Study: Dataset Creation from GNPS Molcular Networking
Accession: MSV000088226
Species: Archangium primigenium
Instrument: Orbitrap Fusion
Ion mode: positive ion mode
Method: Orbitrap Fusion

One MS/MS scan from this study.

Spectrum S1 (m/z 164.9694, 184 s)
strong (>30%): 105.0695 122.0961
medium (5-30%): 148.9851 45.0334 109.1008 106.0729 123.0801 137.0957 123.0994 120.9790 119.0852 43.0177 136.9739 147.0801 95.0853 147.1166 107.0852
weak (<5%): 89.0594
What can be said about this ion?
No confident formula. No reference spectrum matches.
